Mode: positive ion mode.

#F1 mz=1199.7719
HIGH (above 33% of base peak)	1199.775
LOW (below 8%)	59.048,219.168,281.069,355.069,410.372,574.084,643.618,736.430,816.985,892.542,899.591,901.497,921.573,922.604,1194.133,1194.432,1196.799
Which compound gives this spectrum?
Ion formula probably C73H108NaO12+. A better scan would help confirm this. tR 3.4 min.

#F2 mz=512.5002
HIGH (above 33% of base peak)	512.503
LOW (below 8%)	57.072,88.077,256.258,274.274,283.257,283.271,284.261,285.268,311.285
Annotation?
Ion formula probably C32H66NO3+. A better scan would help confirm this. tR 3.4 min.

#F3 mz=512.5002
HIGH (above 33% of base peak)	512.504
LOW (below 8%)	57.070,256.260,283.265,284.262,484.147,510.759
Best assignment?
Ion formula probably C32H66NO3+. A better scan would help confirm this. Confidence 0.72. tR 3.3 min.
Assigned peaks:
  512.504 = C32H66NO3+ precursor
  283.265 = C18H35O2+
  256.260 = C16H34NO+
  57.070 = C4H9+

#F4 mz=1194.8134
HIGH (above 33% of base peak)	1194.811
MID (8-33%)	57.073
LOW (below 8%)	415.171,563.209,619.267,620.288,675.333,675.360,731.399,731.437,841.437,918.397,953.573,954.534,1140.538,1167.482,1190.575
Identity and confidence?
Ion formula probably C73H112NO12+. Another ion of the same compound would help confirm this. Confidence 0.84. tR 3.4 min.
Assigned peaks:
  1194.811 = C73H112NO12+ precursor
  954.534 = C56H76NO12+
  953.573 = C58H81O11+
  731.437 = C41H63O11+
  731.399 = C40H59O12+
  675.333 = C36H51O12+

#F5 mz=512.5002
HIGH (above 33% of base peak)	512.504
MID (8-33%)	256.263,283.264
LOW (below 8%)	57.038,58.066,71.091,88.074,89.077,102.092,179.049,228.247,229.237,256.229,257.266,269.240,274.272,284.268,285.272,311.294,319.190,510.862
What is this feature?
Ion formula probably C32H66NO3+. A better scan would help confirm this. Confidence 0.72. tR 3.3 min.
Assigned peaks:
  512.504 = C32H66NO3+ precursor
  311.294 = C20H39O2+
  283.264 = C18H35O2+
  274.272 = C16H36NO2+
  256.263 = C16H34NO+
  102.092 = C5H12NO+
  58.066 = C3H8N+

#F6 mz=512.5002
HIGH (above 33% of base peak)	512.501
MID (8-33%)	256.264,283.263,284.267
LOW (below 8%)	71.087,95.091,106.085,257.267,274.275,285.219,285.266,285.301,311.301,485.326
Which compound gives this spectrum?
Ion formula probably C32H66NO3+. A better scan would help confirm this. Confidence 0.72. tR 3.5 min.
Assigned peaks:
  512.501 = C32H66NO3+ precursor
  283.263 = C18H35O2+
  274.275 = C16H36NO2+
  256.264 = C16H34NO+
  106.085 = C4H12NO2+

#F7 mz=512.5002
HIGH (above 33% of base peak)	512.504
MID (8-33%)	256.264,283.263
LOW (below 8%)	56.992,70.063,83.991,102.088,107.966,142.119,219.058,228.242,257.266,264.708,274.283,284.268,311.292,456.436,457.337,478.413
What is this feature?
Ion formula probably C32H66NO3+. A better scan would help confirm this. Confidence 0.72. tR 3.3 min.
Assigned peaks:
  512.504 = C32H66NO3+ precursor
  456.436 = C28H58NO3+ loss of C4H8
  311.292 = C20H39O2+
  283.263 = C18H35O2+
  256.264 = C16H34NO+

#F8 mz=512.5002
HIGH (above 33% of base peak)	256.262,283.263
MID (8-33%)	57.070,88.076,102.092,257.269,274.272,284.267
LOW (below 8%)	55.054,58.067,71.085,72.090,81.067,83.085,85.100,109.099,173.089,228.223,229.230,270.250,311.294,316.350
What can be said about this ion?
Ion formula probably C32H66NO3+. A better scan would help confirm this. Confidence 0.71. tR 3.5 min.
Assigned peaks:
  311.294 = C20H39O2+
  283.263 = C18H35O2+
  274.272 = C16H36NO2+
  256.262 = C16H34NO+
  102.092 = C5H12NO+
  88.076 = C4H10NO+
  85.100 = C6H13+
  71.085 = C5H11+
  57.070 = C4H9+
  55.054 = C4H7+

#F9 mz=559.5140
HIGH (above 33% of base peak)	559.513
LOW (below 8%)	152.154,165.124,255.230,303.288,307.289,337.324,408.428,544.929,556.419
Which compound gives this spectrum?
Tentatively N-[2-(hexadecanoylamino)ethyl]hexadecanamide, CCCCCCCCCCCCCCCC(=O)NCCNC(=O)CCCCCCCCCCCCCCC or a related isomer (C34H68N2O2, [M+Na]+). Class: Fatty Acyls. Another ion of the same compound would help confirm this. Confidence 0.67. tR 3.6 min.
Assigned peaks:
  559.513 = C34H68N2NaO2+ precursor
  255.230 = C16H31O2+
  165.124 = C9H18NaO+

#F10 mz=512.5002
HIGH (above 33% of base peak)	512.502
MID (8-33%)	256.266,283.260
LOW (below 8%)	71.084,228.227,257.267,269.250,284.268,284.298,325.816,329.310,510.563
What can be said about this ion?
Ion formula probably C32H66NO3+. A better scan would help confirm this. tR 3.5 min.

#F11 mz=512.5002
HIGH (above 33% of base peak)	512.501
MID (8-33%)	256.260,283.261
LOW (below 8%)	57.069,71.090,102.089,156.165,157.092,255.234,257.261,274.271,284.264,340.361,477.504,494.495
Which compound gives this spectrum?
Ion formula probably C32H66NO3+. A better scan would help confirm this. tR 3.4 min.

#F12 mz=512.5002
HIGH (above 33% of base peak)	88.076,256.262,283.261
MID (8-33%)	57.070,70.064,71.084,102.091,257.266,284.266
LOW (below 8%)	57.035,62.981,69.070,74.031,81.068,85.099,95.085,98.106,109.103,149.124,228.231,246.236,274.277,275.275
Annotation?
Ion formula probably C32H66NO3+. A better scan would help confirm this. Confidence 0.67. tR 3.4 min.
Assigned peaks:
  283.261 = C18H35O2+
  275.275 = C20H35+
  256.262 = C16H34NO+
  228.231 = C14H30NO+
  102.091 = C5H12NO+
  95.085 = C7H11+
  88.076 = C4H10NO+
  81.068 = C6H9+
  71.084 = C5H11+
  70.064 = C4H8N+
  69.070 = C5H9+
  57.070 = C4H9+
  57.035 = C3H5O+

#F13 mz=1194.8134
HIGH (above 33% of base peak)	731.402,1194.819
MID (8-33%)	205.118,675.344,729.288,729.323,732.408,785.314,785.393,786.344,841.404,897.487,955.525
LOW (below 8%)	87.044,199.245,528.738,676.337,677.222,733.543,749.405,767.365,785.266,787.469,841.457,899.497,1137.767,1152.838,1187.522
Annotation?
Ion formula probably C73H112NO12+. Another ion of the same compound would help confirm this. Confidence 0.72. tR 3.4 min.
Assigned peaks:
  1194.819 = C73H112NO12+ precursor
  1137.767 = C70H105O12+ loss of C3H7N
  899.497 = C53H71O12+
  841.457 = C50H65O11+
  787.469 = C48H67O9+
  786.344 = C44H52NO12+
  785.393 = C46H57O11+
  749.405 = C47H57O8+
  731.402 = C40H59O12+
  729.323 = C42H49O11+
  729.288 = C41H45O12+
  675.344 = C40H51O9+
  87.044 = C4H7O2+

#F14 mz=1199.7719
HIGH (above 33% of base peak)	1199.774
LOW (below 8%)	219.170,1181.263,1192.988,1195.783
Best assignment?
Ion formula probably C73H108NaO12+. A better scan would help confirm this. tR 3.4 min.

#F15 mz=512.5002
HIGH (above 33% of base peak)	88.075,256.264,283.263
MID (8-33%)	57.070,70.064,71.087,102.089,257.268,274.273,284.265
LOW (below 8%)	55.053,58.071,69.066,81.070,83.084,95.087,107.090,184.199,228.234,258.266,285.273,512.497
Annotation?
Ion formula probably C32H66NO3+. A better scan would help confirm this. Confidence 0.72. tR 3.3 min.
Assigned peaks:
  512.497 = C32H66NO3+ precursor
  283.263 = C18H35O2+
  274.273 = C16H36NO2+
  256.264 = C16H34NO+
  102.089 = C5H12NO+
  88.075 = C4H10NO+
  71.087 = C5H11+
  70.064 = C4H8N+
  57.070 = C4H9+
  55.053 = C4H7+

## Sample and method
Sample origin: Antarctic bacteria
Mass spectrometer: Agilent QTOF
Preparation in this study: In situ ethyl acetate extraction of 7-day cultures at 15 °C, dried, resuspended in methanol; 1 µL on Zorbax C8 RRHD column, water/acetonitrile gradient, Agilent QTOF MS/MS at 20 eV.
Medium: CGA
Treatment: untreated control
Project: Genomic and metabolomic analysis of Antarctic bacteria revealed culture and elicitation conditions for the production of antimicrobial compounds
